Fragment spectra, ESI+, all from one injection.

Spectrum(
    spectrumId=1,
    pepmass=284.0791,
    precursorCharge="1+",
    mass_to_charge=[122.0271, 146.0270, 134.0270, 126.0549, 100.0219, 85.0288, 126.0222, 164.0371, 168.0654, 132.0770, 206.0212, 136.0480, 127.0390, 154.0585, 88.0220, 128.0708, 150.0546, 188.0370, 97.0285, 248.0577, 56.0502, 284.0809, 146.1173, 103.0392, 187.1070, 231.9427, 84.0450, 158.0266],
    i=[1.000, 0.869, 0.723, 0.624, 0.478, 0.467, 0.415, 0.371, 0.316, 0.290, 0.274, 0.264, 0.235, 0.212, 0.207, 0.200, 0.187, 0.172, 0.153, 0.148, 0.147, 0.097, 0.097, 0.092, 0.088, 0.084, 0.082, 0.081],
    ann=["C3H8NO2S+", "C5H8NO2S+", "C4H8NO2S+", "C6H8NO2+", "C4H6NS+", "C4H5O2+", "C2H8NO3S+", "C5H10NO3S+", "C8H10NO3+", "", "", "", "C6H7O3+", "", "C3H6NS+", "C6H10NO2+", "C8H8NO2+", "C7H10NO3S+ (loss of C2H8O4)", "C5H5O2+", "", "C3H6N+", "precursor", "C7H16NO2+", "C4H7O3+", "", "", "C4H6NO+", "C6H8NO2S+"]
)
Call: Ion formula C9H18NO7S+; adduct and structure open. A better scan would help confirm this. Retention time: 96 s. Collision energy 30.

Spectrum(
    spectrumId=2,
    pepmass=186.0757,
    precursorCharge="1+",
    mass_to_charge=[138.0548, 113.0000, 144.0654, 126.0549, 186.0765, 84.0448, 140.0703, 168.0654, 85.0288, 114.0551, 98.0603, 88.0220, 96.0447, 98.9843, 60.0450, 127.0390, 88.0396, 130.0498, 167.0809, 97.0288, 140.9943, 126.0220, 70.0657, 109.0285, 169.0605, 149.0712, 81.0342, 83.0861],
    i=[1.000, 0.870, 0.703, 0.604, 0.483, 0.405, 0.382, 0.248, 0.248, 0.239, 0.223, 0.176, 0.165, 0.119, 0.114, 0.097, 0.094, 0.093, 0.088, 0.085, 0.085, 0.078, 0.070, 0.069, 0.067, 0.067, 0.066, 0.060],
    ann=["C7H8NO2+ (loss of CH4O2)", "", "C6H10NO3+ (loss of C2H2O)", "C6H8NO2+ (loss of C2H4O2)", "precursor", "C4H6NO+", "C7H10NO2+ (loss of CH2O2)", "C8H10NO3+ (loss of H2O)", "C4H5O2+", "C5H8NO2+ (loss of C3H4O2)", "C5H8NO+ (loss of C3H4O3)", "", "C5H6NO+ (loss of C3H6O3)", "", "C2H6NO+", "C6H7O3+ (loss of C2H5NO)", "C3H6NO2+ (loss of C5H6O2)", "C5H8NO3+ (loss of C3H4O)", "", "C5H5O2+ (loss of C3H7NO2)", "", "", "C4H8N+", "C6H5O2+ (loss of C2H7NO2)", "", "", "C5H5O+", "C6H11+"]
)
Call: C8H12NO4+; most likely C8H15NO6 as [M+H-2H2O]+. No structure assigned. Retention time: 95 s. Collision energy 30.
Possible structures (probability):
0.23 N-acetylglucosamine, CC(=O)NC1C(O)OC(CO)C(O)C1O as [M+H-2H2O]+
0.18 N-Acetyl-D-Mannosamine, CC(=O)NC(C=O)C(O)C(O)C(O)CO as [M+H-2H2O]+
0.06 CC(=O)NC1C2OCC(O2)C(O)C1O as [M+H-H2O]+
0.03 2-Acetamidoglucal, CC(=O)NC1=COC(CO)C(O)C1O as [M+H-H2O]+
0.50 not listed

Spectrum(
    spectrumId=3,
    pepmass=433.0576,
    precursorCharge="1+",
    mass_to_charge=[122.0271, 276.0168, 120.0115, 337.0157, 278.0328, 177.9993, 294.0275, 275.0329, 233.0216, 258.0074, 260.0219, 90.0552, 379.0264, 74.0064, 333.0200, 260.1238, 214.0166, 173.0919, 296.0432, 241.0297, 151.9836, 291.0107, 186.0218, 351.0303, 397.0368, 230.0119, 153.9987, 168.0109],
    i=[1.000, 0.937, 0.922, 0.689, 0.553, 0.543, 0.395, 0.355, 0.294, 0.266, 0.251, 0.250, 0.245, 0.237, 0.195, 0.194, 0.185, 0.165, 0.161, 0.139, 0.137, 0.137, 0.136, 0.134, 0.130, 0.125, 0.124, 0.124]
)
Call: Mass differences fit 2 H2O to 397.0368, 3 H2O to 379.0264. Small ions: 173.0919 C7H13N2O3+, 90.0552 C3H8NO2+. Retention time: 101 s. Collision energy 30.

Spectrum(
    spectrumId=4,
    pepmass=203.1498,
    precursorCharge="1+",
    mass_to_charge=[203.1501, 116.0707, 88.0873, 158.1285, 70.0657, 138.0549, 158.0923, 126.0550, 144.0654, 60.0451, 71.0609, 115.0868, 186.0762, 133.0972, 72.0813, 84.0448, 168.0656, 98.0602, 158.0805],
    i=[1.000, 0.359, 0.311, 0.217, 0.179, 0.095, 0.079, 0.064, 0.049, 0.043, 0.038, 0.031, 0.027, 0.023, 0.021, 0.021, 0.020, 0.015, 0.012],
    ann=["precursor", "C5H10NO2+ (loss of C3H9N3)", "C3H10N3+", "C7H16N3O+ (loss of CH3NO)", "C4H8N+", "", "C6H12N3O2+ (loss of C2H7N)", "", "", "C2H6NO+", "C3H7N2+", "C5H11N2O+ (loss of C3H8N2O)", "", "C5H13N2O2+ (loss of C3H6N2)", "C4H10N+", "C4H6NO+", "", "C5H8NO+", ""]
)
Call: Tentatively Symmetric dimethylarginine, CN=C(NC)NCCCC(N)C(=O)O (C8H18N4O2, [M+H]+). Class: Carboxylic acids and derivatives. Retention time: 95 s. Collision energy 30.
Possible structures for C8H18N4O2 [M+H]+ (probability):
0.52 Symmetric dimethylarginine, CN=C(NC)NCCCC(N)C(=O)O
0.12 N,N-dimethylarginine, [H]N=C(NCCCC(N)C(=O)O)N(C)C
0.36 not listed

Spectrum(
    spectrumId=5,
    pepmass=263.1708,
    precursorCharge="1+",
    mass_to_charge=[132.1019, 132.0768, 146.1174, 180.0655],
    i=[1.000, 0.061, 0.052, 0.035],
    ann=["C6H14NO2+", "C4H10N3O2+", "C7H16NO2+", ""]
)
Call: Ion formula probably C10H23N4O4+. This spectrum alone may not be enough to confirm it. The spectrum may be mixed. Retention time: 98 s. Collision energy 30.

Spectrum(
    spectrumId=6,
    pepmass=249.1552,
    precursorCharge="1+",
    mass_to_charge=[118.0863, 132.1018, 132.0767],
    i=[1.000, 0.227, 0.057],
    ann=["C5H12NO2+", "C6H14NO2+", "C4H10N3O2+"]
)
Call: Ion formula probably C9H21N4O4+. Retention time: 96 s. Collision energy 30.

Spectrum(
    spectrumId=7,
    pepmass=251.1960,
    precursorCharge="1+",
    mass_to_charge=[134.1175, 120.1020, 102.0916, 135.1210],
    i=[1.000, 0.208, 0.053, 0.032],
    ann=["C6H16NO2+", "C5H14NO2+", "C5H12NO+", ""]
)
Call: Ion formula probably C11H27N2O4+. Class: Carboxylic acids and derivatives. Retention time: 99 s. Collision energy 30.

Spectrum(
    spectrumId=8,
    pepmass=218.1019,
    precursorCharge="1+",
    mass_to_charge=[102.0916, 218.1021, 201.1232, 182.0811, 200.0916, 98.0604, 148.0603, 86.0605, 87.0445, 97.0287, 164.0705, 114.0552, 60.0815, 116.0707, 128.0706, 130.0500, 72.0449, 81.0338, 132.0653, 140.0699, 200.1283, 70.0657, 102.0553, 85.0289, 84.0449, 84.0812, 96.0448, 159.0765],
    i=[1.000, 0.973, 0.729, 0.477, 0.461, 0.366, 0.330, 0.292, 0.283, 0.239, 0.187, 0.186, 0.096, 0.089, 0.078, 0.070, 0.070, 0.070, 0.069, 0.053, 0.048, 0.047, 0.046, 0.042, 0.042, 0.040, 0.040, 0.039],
    ann=["C5H12NO+", "precursor", "", "C9H12NO3+ (loss of 2 H2O)", "C9H14NO4+ (loss of H2O)", "C5H8NO+", "C5H10NO4+ (loss of C4H6O)", "C4H8NO+", "C4H7O2+", "C5H5O2+", "C9H10NO2+ (loss of 3 H2O)", "C5H8NO2+", "C3H10N+", "C5H10NO2+", "C6H10NO2+ (loss of C3H6O3)", "C5H8NO3+ (loss of C4H8O2)", "C3H6NO+", "C5H5O+", "C5H10NO3+ (loss of C4H6O2)", "C7H10NO2+ (loss of C2H6O3)", "", "C4H8N+", "C4H8NO2+", "C4H5O2+", "C4H6NO+", "C5H10N+", "C5H6NO+", ""]
)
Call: Ion formula probably C9H16NO5+. Retention time: 99 s. Collision energy 30.

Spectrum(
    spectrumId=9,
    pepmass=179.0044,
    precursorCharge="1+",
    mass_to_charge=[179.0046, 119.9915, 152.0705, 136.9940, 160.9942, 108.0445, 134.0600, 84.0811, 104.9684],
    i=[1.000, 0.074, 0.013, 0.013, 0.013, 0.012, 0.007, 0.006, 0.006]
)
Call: Mass differences fit H2O to 160.9942, C2H2O to 136.9940. Retention time: 96 s. Collision energy 30.

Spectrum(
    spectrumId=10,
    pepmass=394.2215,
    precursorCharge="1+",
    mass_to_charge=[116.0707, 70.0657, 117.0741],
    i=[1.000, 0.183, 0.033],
    ann=["C5H10NO2+", "C4H8N+", ""]
)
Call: Ion formula probably C21H32NO6+. Retention time: 98 s. Collision energy 30.
Possible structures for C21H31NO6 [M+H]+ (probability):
0.06 COC1COC(=O)CC=CC(C)COC(=O)C2CCCN2C(=O)CC=CC1C
0.05 Cc1c(CCCCC(=O)O)oc(CCCCC(=O)N2CCCC2C(=O)O)c1C (in silico)
0.89 not listed

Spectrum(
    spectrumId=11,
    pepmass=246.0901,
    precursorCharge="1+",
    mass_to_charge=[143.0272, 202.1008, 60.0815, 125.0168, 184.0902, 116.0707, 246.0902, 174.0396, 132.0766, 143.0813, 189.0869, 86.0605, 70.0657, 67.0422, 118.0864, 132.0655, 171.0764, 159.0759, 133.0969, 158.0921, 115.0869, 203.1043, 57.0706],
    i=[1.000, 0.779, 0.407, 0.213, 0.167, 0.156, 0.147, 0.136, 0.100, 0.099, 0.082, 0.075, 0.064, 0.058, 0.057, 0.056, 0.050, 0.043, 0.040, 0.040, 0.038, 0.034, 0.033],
    ann=["C5H7N2OS+", "C8H16N3OS+ (loss of CO2)", "C3H10N+", "C5H5N2S+", "C8H14N3S+ (loss of CH2O3)", "C5H10NO2+", "precursor", "", "C4H10N3O2+", "C6H11N2O2+", "", "C4H8NO+", "C4H8N+", "", "C5H12NO2+", "C5H10NO3+", "C7H11N2O3+ (loss of C2H5NS)", "C6H11N2O3+ (loss of C3H5NS)", "C5H13N2O2+", "C6H12N3O2+ (loss of C3H4OS)", "", "", ""]
)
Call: C9H16N3O3S+; most likely C9H16N3O3S as [M]+. No structure assigned. Retention time: 97 s. Collision energy 30.
Possible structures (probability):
0.18 C[N+](C)(C)C(C(=O)[O-])C(O)c1c[nH]c(=S)[nH]1 as [M]+
0.06 C[N+](C)(C)C(Cc1cnc(SO)[nH]1)C(=O)O as [M]+
0.76 not listed

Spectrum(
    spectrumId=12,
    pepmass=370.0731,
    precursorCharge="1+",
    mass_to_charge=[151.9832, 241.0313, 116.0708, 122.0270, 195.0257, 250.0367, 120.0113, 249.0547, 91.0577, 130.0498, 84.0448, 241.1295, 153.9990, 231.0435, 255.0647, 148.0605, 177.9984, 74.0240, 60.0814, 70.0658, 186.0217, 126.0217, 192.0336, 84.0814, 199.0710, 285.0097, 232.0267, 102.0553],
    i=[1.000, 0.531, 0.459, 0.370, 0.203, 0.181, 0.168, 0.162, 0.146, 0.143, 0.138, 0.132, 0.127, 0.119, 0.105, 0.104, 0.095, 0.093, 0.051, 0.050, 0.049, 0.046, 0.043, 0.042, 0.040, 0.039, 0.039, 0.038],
    ann=["", "C6H13N2O4S2+", "C5H10NO2+", "C3H8NO2S+", "", "", "C3H6NO2S+", "C8H13N2O5S+", "C4H11S+", "C5H8NO3+", "C4H6NO+", "", "", "C8H11N2O4S+", "C7H15N2O6S+", "C5H10NO4+", "", "C2H4NO2+", "C3H10N+", "C4H8N+", "C7H8NO3S+", "C2H8NO3S+", "C6H10NO4S+", "C5H10N+", "", "", "", ""]
)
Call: Tentatively NC(CCC(=O)NC(CSSCC(N)C(=O)O)C(=O)O)C(=O)O (C11H19N3O7S2, [M+H]+). Class: Carboxylic acids and derivatives. Retention time: 97 s. Collision energy 30.
Possible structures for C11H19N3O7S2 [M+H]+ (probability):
0.58 NC(CCC(=O)NC(CSSCC(N)C(=O)O)C(=O)O)C(=O)O
0.42 not listed

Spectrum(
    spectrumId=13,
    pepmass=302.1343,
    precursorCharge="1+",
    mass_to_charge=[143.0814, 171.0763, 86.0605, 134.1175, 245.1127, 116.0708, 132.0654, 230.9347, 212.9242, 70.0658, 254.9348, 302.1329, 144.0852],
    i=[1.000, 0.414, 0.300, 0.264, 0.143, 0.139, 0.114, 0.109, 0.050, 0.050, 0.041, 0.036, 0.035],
    ann=["C6H11N2O2+", "C7H11N2O3+", "C4H8NO+", "C6H16NO2+", "C10H17N2O5+ (loss of C2H3NO)", "C5H10NO2+", "C5H10NO3+", "", "", "C4H8N+", "", "precursor", ""]
)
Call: Tentatively NCC(=O)N1CC(O)CC1C(=O)N1CC(O)CC1C(=O)O or a related isomer (C12H19N3O6, [M+H]+). Class: Carboxylic acids and derivatives. Retention time: 99 s. Collision energy 30.
Possible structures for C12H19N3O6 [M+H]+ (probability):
0.69 NCC(=O)N1CC(O)CC1C(=O)N1CC(O)CC1C(=O)O
0.03 NCC(=O)N1CC(O)CC1C(=O)N1CCC(O)C1C(=O)O
0.28 not listed

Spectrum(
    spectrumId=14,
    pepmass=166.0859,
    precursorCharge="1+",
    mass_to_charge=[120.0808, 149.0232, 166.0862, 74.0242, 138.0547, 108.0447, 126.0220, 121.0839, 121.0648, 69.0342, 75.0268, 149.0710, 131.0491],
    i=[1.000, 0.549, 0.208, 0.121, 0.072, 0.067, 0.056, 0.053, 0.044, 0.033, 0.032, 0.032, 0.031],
    ann=["C8H10N+ phenylalanine immonium", "", "precursor", "C2H4NO2+ (loss of C7H8)", "C7H8NO2+ (loss of C2H4)", "C6H6NO+ (loss of C3H6O)", "", "", "C8H9O+ (loss of CH3NO)", "", "", "", ""]
)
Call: Likely Phenylalanine, NC(Cc1ccccc1)C(=O)O (C9H11NO2, [M+H]+). The spectrum may be mixed. Retention time: 96 s. Collision energy 30.
Possible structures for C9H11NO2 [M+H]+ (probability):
0.82 Phenylalanine, NC(Cc1ccccc1)C(=O)O
0.18 not listed

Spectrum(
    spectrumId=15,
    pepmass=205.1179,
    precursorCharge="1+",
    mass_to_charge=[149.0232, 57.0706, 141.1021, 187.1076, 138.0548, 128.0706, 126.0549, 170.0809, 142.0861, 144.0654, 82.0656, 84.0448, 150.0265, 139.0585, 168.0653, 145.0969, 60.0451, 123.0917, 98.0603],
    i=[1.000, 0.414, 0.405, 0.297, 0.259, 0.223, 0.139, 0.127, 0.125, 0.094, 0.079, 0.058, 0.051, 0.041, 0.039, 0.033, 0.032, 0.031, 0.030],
    ann=["", "C4H9+", "C7H13N2O+ (loss of CH2O2 + H2O)", "C8H15N2O3+ (loss of H2O)", "C7H8NO2+ (loss of CH9NO2)", "C6H10NO2+ (loss of C2H7NO2)", "C6H8NO2+ (loss of C2H9NO2)", "C8H12NO3+ (loss of H2O + NH3)", "C7H12NO2+ (loss of CH5NO2)", "C6H10NO3+ (loss of C2H7NO)", "C5H8N+", "C4H6NO+", "", "", "", "", "", "", ""]
)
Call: Ion formula C8H17N2O4+; adduct and structure open. Class: Carboxylic acids and derivatives. Retention time: 100 s. Collision energy 30.

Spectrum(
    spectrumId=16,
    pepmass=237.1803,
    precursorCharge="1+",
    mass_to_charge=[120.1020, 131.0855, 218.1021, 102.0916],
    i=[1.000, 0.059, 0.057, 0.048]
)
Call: Candidate ion formulas, none certain: C10H25N2O4+ (score 0.79, explains 57%). Under C10H25N2O4+: peaks explained: 120.1020 C5H14NO2+, 102.0916 C5H12NO+. Retention time: 96 s. Collision energy 30.

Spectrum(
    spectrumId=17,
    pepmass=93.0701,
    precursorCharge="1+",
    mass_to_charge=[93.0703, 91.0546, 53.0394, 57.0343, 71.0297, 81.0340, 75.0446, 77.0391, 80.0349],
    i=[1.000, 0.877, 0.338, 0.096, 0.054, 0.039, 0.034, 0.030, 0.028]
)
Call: Ion formula C7H9+; adduct and structure open. Retention time: 99 s. Collision energy 30.

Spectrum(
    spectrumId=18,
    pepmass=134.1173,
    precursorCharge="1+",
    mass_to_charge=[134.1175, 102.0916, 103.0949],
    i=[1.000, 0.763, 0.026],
    ann=["precursor", "C5H12NO+ (loss of CH4O)", ""]
)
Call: C6H16NO2+; most likely C6H16NO2 as [M]+. No structure assigned. Retention time: 99 s. Collision energy 30.
Possible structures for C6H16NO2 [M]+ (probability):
0.20 COC(O)C[N+](C)(C)C (in silico)
0.80 not listed

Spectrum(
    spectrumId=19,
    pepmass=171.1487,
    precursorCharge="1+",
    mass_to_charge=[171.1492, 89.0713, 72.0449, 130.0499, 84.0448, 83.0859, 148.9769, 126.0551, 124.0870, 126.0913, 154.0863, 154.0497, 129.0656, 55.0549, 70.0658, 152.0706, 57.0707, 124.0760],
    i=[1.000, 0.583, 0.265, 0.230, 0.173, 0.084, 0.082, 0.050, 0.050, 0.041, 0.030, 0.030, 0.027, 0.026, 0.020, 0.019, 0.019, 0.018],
    ann=["precursor", "C3H9N2O+ (loss of C6H10)", "C3H6NO+ (loss of C6H13N)", "", "C4H6NO+ (loss of C5H13N)", "C6H11+ (loss of C3H8N2O)", "", "", "", "C7H12NO+ (loss of C2H7N)", "", "", "", "C4H7+", "", "", "", ""]
)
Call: Ion formula probably C9H19N2O+. Retention time: 95 s. Collision energy 30.
Possible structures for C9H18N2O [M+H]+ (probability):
0.39 3-Cyclohexyl-1,1-dimethylurea, CN(C)C(=O)NC1CCCCC1
0.61 not listed

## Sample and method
Species: Mus musculus
MS platform: Thermo Q Exactive Orbitrap
Study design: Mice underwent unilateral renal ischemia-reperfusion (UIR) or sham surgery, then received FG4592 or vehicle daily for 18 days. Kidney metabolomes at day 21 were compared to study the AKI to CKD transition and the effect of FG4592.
Material: kidney
Strain: C57BL/6
Time: day 21 after surgery
Method: positive mode
Treatment: sham surgery
Title: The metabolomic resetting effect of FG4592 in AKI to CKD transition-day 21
